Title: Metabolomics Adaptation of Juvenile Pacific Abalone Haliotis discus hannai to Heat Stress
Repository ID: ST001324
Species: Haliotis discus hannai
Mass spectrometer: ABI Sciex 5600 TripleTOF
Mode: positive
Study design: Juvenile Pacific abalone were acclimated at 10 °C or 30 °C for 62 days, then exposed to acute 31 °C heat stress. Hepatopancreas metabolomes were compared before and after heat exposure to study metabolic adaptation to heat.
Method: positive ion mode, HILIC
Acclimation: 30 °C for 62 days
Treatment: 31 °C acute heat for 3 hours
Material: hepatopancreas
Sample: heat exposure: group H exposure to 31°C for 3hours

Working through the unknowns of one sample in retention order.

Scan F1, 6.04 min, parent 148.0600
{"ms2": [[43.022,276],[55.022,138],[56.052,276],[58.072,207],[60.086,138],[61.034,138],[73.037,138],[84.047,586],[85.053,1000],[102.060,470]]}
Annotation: Ion formula probably C5H10NO4+. Much of the strong signal is not assigned to this ion.

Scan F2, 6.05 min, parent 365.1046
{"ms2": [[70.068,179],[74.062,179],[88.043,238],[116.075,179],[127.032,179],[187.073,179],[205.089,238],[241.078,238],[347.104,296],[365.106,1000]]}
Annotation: Unassigned.

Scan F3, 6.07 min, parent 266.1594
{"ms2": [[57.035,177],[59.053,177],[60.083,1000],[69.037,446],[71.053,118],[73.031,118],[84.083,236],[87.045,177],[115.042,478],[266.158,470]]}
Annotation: By mass alone: 87.045 C4H7O2+, 84.083 C5H10N+, 57.035 C3H5O+. Possible markers: 84.083 (lysine or pipecolate immonium).

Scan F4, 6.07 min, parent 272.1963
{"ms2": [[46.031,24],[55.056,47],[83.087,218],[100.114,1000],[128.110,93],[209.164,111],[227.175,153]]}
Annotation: C13H26N3O3+; most likely C13H25N3O3 as [M+H]+. No structure assigned. This scan alone may not settle the call. Confidence 0.75.
Peak formulas, by exact mass: 83.087 C6H11+; 100.114 C6H14N+

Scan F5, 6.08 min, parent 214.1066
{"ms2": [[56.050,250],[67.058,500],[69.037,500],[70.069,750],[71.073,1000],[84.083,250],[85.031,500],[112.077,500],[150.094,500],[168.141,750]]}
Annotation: The ion is C10H16NO4+. This ion alone may not settle the call. Much of the strong signal is not assigned to this ion.

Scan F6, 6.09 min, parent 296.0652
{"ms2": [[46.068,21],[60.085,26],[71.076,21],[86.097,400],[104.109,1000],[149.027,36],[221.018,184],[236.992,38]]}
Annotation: By mass alone: 104.109 C5H14NO+, 86.097 C5H12N+. Possible markers: 104.109 (choline), 86.097 (leucine or isoleucine immonium).

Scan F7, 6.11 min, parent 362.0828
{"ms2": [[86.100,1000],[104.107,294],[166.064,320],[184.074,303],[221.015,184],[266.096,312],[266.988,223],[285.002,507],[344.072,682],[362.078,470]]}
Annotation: By mass alone: 104.107 C5H14NO+. Possible markers: 104.107 (choline).

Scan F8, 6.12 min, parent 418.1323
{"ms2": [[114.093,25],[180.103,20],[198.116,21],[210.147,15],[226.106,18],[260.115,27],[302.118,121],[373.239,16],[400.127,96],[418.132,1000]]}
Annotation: Losses from the precursor: H2O to 400.127.

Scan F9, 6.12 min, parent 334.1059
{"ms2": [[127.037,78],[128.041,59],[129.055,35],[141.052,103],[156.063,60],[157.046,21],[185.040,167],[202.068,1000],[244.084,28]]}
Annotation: Losses from the precursor: C5H8O4 to 202.068. Ranked ion formulas (unconfirmed): C12H20N3O6S+ (score 0.12, explains 94%).

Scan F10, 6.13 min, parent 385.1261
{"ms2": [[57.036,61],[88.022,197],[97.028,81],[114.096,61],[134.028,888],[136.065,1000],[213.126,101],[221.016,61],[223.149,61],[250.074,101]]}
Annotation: Likely S-adenosylhomocysteine, Nc1ncnc2c1ncn2C1OC(CSCCC(N)C(=O)O)C(O)C1O (C14H20N6O5S, [M+H]+). Likely class: 5'-deoxyribonucleosides. Confidence 0.87.
Peak formulas, by exact mass: 88.022 C3H6NS+; 97.028 C5H5O2+; 134.028 C4H8NO2S+ (piece *SCCC(N)C(=O)O); 213.126 C10H17N2O3+; 221.016 C8H5N4O2S+
Structure candidates for C14H20N6O5S [M+H]+, most likely first: S-adenosylhomocysteine, Nc1ncnc2c1ncn2C1OC(CSCCC(N)C(=O)O)C(O)C1O, p=0.87; none of these, p=0.13

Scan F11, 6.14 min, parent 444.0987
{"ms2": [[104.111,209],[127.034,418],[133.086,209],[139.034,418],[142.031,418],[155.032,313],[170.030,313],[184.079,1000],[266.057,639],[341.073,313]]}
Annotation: Ranked ion formulas (unconfirmed): C22H17F3N3O2S+ (score 0.46, explains 87%).

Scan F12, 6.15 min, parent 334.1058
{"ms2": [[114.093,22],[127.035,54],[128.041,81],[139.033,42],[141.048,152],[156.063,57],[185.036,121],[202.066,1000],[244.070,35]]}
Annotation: Losses from the precursor: C5H8O4 to 202.066. Ranked ion formulas (unconfirmed): C12H20N3O6S+ (score 0.13, explains 97%).

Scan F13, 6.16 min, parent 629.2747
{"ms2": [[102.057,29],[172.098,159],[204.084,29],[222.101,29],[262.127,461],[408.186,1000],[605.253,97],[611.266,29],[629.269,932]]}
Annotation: Ranked ion formulas (unconfirmed): C25H45N2O16+ (score 0.25, explains 74%).

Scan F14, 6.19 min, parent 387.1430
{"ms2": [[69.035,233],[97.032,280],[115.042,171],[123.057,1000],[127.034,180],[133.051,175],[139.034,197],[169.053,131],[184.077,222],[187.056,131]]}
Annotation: By mass alone: 69.035 C4H5O+.

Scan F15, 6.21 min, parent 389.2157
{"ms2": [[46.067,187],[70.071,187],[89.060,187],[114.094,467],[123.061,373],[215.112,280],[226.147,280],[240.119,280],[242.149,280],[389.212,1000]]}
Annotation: By mass alone: 89.060 C4H9O2+. Possible markers: 89.060 (polyethylene glycol unit).

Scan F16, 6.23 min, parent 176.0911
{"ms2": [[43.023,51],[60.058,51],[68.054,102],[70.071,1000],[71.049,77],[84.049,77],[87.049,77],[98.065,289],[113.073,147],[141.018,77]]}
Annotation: The ion is C7H14NO4+. This ion alone may not settle the call. Much of the strong signal is not assigned to this ion.

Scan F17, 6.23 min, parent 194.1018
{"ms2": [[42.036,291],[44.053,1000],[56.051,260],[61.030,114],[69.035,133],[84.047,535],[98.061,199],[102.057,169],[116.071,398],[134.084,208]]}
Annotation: C7H16NO5+; most likely C7H15NO5 as [M+H]+. No structure assigned. Much of the strong signal is not assigned to this ion.

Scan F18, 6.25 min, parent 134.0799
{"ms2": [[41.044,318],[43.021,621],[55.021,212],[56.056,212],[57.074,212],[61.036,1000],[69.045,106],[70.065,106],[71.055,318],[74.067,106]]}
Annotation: The ion is C5H12NO3+. This scan alone may not settle the call. Much of the strong signal is not assigned to this ion.

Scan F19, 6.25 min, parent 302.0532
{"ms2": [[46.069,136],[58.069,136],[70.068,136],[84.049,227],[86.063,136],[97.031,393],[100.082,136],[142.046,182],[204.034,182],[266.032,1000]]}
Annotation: Ion formula probably C8H16NO9S+.

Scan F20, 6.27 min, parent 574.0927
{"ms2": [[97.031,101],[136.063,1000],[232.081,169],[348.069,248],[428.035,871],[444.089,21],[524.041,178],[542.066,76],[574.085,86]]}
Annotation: C16H26N5O14P2+; most likely C16H25N5O14P2 as [M+H]+. No structure assigned. Likely class: Purine nucleotides. Confidence 0.97.
Structure candidates for C16H25N5O14P2 [M+H]+, most likely first: CC1OC(OP(=O)(O)OP(=O)(O)OCC2OC(n3cnc4c(N)ncnc43)C(O)C2O)C(O)C(O)C1O, p=0.27; CC(OP(=O)(OCC1OC(n2cnc3c(N)ncnc32)C(O)C1O)OP(=O)(O)O)C(O)C(O)C(O)C=O, p=0.05; none of these, p=0.68

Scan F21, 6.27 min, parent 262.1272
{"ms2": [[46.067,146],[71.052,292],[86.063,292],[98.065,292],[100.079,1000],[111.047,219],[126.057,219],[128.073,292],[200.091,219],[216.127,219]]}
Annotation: Ion formula probably C11H20NO6+. The call may need more than this one scan. Much of the strong signal is not assigned to this ion.

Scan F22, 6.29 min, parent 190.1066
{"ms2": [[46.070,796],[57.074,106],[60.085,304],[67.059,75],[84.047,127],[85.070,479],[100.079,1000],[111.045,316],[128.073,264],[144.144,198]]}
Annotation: Ion formula probably C8H16NO4+. Much of the strong signal is not assigned to this ion.

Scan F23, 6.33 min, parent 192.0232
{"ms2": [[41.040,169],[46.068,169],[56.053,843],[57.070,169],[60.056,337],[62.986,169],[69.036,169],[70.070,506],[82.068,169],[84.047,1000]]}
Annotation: Unassigned.

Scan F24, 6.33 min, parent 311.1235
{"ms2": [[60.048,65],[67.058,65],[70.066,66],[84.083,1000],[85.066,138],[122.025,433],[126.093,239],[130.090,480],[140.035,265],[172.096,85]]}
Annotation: C14H19N2O6+; most likely C14H18N2O6 as [M+H]+. No structure assigned. Confidence 0.89.
Peak formulas, by exact mass: 70.066 C4H8N+; 84.083 C5H10N+; 85.066 C5H9O+; 122.025 C6H4NO2+; 126.093 C7H12NO+; 140.035 C6H6NO3+
Structure candidates for C14H18N2O6 [M+H]+, most likely first: CC(=O)NC(CCCCn1cc(C(=O)O)ccc1=O)C(=O)O (in silico), p=0.11; none of these, p=0.89

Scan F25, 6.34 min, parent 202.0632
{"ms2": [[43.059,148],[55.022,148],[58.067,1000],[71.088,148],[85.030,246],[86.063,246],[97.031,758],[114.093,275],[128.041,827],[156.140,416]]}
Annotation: By mass alone: 85.030 C4H5O2+, 71.088 C5H11+, 58.067 C3H8N+.

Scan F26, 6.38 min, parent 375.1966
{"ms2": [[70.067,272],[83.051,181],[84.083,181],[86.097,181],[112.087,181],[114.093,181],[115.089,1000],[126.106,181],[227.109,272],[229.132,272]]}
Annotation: By mass alone: 115.089 C5H11N2O+, 86.097 C5H12N+, 84.083 C5H10N+, 83.051 C5H7O+, 70.067 C4H8N+. Possible markers: 86.097 (leucine or isoleucine immonium), 84.083 (lysine or pipecolate immonium), 70.067 (proline immonium).

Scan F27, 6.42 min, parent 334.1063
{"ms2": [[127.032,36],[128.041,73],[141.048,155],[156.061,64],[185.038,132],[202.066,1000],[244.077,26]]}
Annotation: Losses from the precursor: C5H8O4 to 202.066. Ranked ion formulas (unconfirmed): C12H20N3O6S+ (score 0.45, explains 93%).

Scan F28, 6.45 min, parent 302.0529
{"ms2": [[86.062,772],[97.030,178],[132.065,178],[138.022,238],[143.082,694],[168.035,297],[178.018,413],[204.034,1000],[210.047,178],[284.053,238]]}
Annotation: By mass alone: 132.065 C5H10NO3+, 86.062 C4H8NO+.
